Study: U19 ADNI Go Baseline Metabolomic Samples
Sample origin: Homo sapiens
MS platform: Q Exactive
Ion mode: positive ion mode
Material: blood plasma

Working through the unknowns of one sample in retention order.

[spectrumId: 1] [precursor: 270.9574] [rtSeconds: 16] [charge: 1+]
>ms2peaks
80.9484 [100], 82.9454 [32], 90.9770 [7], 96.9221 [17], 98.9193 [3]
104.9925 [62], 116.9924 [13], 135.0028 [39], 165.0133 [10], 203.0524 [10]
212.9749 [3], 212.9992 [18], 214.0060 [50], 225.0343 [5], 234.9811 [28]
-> Likely inorganic or metal-containing ion. This scan alone may not settle the call.

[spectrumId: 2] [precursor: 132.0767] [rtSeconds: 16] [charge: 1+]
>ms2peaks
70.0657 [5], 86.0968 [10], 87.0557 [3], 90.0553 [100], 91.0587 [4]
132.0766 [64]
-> [M+H]+ of C4H9N3O2, probably Creatine, CN(CC(=O)O)C(=N)N. Class: Carboxylic acids and derivatives.
Possible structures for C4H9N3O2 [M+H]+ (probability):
- 89% Creatine, CN(CC(=O)O)C(=N)N
- 11% not listed
Fragment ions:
- 90.0553: C3H8NO2+
- 132.0766: C4H10N3O2+ (precursor)

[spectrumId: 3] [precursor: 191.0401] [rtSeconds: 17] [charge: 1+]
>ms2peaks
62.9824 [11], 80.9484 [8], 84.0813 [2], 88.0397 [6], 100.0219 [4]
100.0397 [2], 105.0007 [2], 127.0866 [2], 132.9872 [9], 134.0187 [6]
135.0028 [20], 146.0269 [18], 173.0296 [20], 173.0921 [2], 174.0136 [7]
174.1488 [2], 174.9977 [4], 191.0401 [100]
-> Precursor loses NH3 to 174.0136, H2O to 173.0296. No formula scored well. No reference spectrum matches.

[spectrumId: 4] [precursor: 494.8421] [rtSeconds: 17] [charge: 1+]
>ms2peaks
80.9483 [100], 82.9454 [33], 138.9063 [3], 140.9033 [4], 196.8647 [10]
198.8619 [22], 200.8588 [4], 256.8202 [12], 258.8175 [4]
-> Likely inorganic or metal-containing ion.

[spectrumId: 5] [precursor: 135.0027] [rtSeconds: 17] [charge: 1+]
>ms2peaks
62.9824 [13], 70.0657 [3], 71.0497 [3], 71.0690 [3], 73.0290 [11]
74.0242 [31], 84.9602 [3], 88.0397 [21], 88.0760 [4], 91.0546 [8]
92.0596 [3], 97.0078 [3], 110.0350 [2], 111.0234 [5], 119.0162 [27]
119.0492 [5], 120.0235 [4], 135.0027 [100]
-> No formula scored well. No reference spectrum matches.

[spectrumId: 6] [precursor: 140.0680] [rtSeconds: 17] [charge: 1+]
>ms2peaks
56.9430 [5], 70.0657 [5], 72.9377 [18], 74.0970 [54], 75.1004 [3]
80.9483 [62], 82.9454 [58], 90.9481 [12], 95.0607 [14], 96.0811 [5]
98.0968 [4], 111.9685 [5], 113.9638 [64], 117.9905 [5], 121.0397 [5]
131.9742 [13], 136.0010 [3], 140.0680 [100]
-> Likely inorganic or metal-containing ion. This scan alone may not settle the call.

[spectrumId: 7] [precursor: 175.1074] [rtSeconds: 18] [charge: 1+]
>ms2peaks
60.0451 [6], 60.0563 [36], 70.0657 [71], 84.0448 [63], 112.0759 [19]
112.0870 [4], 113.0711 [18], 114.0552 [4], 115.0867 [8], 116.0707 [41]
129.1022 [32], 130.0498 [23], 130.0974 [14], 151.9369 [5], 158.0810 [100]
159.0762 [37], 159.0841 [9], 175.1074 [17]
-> Ion C7H15N2O3+, likely [M+H]+ of C7H14N2O3; structure open. Class: Carboxylic acids and derivatives.
Fragment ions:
- 60.0451: C2H6NO+
- 70.0657: C4H8N+
- 84.0448: C4H6NO+
- 112.0759: C6H10NO+
- 113.0711: C5H9N2O+
- 114.0552: C5H8NO2+
- 115.0867: C5H11N2O+
- 116.0707: C5H10NO2+
- 129.1022: C6H13N2O+
- 130.0498: C5H8NO3+
- 158.0810: C7H12NO3+
- 159.0762: C6H11N2O3+
- 175.1074: C7H15N2O3+ (precursor)

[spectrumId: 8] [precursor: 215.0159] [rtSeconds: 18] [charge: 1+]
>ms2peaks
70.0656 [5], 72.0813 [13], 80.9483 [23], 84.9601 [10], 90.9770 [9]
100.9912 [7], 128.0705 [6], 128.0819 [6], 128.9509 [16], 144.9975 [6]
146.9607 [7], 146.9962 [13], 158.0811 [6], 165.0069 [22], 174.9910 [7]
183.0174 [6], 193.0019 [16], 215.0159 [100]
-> No formula scored well. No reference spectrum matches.

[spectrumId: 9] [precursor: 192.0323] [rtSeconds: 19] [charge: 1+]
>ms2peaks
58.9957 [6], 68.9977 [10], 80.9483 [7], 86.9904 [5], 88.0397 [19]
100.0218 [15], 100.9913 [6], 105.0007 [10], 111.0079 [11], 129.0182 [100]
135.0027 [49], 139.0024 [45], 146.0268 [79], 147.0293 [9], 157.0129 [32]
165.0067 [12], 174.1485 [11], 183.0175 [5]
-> Ion C6H10NO4S+, likely [M+H]+ of C6H9NO4S; structure open.
Possible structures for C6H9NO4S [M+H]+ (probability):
- 45% 2-methyl-1,3-thiazolidine-2,4-dicarboxylic acid, CC1(C(=O)O)NC(C(=O)O)CS1
- 16% 2-(carboxymethyl)-1,3-thiazolidine-4-carboxylic acid, O=C(O)CC1NC(C(=O)O)CS1
- 7% thiomorpholine-3,5-dicarboxylic acid, O=C(O)C1CSCC(C(=O)O)N1
- 32% not listed
Fragment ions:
- 58.9957: C2H3S+
- 68.9977: C3HO2+
- 86.9904: C3H3OS+
- 88.0397: C3H6NO2+
- 100.0218: C4H6NS+
- 105.0007: C3H5O2S+
- 111.0079: C5H3O3+
- 129.0182: C5H5O4+
- 146.0268: C5H8NO2S+

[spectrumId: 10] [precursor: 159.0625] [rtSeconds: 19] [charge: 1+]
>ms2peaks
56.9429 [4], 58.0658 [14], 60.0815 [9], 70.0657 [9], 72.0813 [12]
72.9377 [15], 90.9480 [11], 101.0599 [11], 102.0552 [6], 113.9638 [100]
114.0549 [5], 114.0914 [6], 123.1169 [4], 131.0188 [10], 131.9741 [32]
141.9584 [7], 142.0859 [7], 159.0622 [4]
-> Low-mass fragments fit 102.0552 C4H8NO2+. No formula scored well. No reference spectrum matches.

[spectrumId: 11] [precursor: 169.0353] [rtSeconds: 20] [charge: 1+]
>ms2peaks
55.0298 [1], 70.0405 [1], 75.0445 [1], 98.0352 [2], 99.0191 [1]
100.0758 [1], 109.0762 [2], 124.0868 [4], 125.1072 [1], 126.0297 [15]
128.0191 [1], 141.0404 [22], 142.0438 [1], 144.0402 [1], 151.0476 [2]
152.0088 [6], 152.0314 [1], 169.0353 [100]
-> [M+H]+ of C5H4N4O3, probably Uric acid, O=c1[nH]c(=O)c2[nH]c(O)nc2[nH]1. Class: Imidazopyrimidines.
Possible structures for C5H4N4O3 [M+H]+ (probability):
- 85% Uric acid, O=c1[nH]c(=O)c2[nH]c(O)nc2[nH]1
- 4% 2,4-dihydro-1H-pyrazolo[4,3-d]pyrimidine-3,5,7-trione, O=c1[nH]c(=O)c2[nH][nH]c(=O)c2[nH]1
- 11% not listed
Fragment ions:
- 98.0352: C3H4N3O+
- 99.0191: C3H3N2O2+
- 126.0297: C4H4N3O2+
- 141.0404: C4H5N4O2+
- 169.0353: C5H5N4O3+ (precursor)

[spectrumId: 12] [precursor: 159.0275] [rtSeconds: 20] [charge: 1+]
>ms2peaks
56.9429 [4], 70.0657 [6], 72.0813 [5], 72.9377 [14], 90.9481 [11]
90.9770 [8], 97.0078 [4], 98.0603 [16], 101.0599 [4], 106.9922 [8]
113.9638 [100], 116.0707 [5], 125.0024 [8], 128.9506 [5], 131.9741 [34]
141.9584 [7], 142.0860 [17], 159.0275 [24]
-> Likely inorganic or metal-containing ion. This scan alone may not settle the call.

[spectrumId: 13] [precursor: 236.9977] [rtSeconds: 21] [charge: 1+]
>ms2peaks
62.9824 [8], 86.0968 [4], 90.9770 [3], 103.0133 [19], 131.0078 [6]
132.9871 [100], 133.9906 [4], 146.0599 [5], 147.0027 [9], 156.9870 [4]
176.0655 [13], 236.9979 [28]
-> Likely inorganic or metal-containing ion. This scan alone may not settle the call.

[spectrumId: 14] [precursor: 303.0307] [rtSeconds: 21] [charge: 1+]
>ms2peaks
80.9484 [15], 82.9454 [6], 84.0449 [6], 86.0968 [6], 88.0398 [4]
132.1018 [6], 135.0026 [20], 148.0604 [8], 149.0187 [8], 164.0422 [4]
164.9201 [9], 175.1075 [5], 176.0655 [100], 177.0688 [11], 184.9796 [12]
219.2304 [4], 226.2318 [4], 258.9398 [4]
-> Low-mass fragments fit 86.0968 C5H12N+. No formula scored well. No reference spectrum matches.

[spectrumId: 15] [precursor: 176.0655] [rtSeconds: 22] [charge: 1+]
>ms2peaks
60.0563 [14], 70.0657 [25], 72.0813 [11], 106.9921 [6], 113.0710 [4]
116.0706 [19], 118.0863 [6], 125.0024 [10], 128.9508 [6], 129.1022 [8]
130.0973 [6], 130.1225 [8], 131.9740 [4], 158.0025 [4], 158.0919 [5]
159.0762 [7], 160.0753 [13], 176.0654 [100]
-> Low-mass fragments fit 113.0710 C5H9N2O+. No formula scored well. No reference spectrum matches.

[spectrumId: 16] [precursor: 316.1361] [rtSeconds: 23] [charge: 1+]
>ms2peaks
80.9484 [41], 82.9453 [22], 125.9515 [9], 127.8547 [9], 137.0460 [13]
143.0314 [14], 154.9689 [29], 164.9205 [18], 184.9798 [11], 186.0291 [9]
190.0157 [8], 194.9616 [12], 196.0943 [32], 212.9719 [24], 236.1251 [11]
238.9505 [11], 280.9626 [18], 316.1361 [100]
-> Composition C12H23NNaO7+; not identified further. This scan alone may not settle the call. Some main peaks are unassigned, so the spectrum may be mixed.

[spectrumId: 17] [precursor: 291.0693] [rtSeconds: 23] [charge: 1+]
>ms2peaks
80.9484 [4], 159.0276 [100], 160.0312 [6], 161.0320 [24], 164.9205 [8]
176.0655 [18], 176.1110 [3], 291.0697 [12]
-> [M+Na]+ of C10H12N4O5, probably Inosine, O=c1nc[nH]c2c1ncn2C1OC(CO)C(O)C1O. Class: Purine nucleosides.
Possible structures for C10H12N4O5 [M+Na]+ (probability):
- 81% Inosine, O=c1nc[nH]c2c1ncn2C1OC(CO)C(O)C1O
- 3% Allopurinol riboside, OCC1OC(n2ncc3c(O)ncnc32)C(O)C1O
- 16% not listed
Fragment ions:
- 159.0276: C5H4N4NaO+
- 291.0697: C10H12N4NaO5+ (precursor)

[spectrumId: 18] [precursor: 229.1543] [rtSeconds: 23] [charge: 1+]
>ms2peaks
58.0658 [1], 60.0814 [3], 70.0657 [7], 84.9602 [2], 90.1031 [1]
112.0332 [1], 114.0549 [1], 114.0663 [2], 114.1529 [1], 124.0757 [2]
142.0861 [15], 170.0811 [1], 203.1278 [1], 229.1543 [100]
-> Tentatively Tmap, CC(C(=O)N1CCCC1C(=O)[O-])[N+](C)(C)C (C11H21N2O3, [M]+). Class: Carboxylic acids and derivatives.
Possible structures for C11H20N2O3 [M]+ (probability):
- 69% Tmap, CC(C(=O)N1CCCC1C(=O)[O-])[N+](C)(C)C
- 31% not listed
Fragment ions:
- 58.0658: C3H8N+
- 60.0814: C3H10N+
- 70.0657: C4H8N+
- 114.0549: C5H8NO2+
- 124.0757: C7H10NO+
- 142.0861: C7H12NO2+
- 170.0811: C8H12NO3+
- 229.1543: C11H21N2O3+ (precursor)

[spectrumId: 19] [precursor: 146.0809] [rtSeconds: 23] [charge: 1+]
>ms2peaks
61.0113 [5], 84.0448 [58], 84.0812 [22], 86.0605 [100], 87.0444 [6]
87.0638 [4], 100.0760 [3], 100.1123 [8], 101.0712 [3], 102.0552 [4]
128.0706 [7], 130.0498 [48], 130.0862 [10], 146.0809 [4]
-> [M+H]+ of C6H11NO3, probably 4-acetamidobutanoate, CC(=O)NCCCC(=O)O.
Possible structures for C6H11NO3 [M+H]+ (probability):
- 83% 4-acetamidobutanoate, CC(=O)NCCCC(=O)O
- 17% not listed
Fragment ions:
- 84.0448: C4H6NO+
- 84.0812: C5H10N+
- 86.0605: C4H8NO+
- 87.0444: C4H7O2+
- 102.0552: C4H8NO2+
- 128.0706: C6H10NO2+
- 130.0498: C5H8NO3+
- 146.0809: C6H12NO3+ (precursor)

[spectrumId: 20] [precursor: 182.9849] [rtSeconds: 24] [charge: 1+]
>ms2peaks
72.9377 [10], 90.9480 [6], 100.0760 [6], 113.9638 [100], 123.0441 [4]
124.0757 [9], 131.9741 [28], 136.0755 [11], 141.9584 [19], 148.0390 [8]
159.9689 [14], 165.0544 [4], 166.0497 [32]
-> Likely inorganic or metal-containing ion.

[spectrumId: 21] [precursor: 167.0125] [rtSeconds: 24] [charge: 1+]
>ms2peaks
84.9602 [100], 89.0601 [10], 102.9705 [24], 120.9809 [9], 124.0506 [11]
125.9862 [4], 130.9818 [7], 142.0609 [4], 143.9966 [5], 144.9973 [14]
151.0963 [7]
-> Likely inorganic or metal-containing ion.

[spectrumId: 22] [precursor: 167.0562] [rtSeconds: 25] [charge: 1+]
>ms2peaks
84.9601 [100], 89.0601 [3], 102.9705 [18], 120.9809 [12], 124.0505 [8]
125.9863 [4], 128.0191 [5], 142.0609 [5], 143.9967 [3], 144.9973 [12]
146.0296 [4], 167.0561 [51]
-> Ion C6H7N4O2+, likely [M+H]+ of C6H6N4O2; structure open. Some main peaks are unassigned, so the spectrum may be mixed.

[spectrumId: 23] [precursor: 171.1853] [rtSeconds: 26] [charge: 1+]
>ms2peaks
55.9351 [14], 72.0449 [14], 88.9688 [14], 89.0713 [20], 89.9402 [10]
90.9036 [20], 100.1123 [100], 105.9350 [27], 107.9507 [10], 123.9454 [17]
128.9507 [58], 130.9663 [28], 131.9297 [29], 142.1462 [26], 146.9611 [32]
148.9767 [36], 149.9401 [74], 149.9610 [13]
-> Ion C10H23N2+, likely [M+H]+ of C10H22N2; structure open. Some main peaks are unassigned, so the spectrum may be mixed.

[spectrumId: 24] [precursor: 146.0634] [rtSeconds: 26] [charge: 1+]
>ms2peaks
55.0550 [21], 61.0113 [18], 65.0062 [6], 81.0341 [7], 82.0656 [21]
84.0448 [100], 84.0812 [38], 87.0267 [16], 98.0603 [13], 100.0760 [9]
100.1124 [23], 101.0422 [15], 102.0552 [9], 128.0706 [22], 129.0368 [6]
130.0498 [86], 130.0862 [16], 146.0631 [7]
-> Ion formula probably C6H12NOS+.
Possible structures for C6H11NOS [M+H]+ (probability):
- 13% 5-methylsulfinylpentyl nitrile, C[S+]([O-])CCCCC#N
- 87% not listed
Fragment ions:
- 55.0550: C4H7+
- 61.0113: C2H5S+
- 65.0062: CH5OS+
- 81.0341: C5H5O+
- 82.0656: C5H8N+
- 84.0448: C4H6NO+
- 84.0812: C5H10N+
- 87.0267: C4H7S+
- 98.0603: C5H8NO+
- 100.0760: C5H10NO+
- 101.0422: C5H9S+
- 129.0368: C6H9OS+
- 146.0631: C6H12NOS+ (precursor)

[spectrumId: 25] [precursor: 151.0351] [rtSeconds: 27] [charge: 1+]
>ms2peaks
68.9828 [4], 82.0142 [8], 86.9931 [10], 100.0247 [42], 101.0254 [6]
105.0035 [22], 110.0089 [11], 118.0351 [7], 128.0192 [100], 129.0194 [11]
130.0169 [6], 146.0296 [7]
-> Likely magnesium adduct ion: MgC5H7N2O2+.
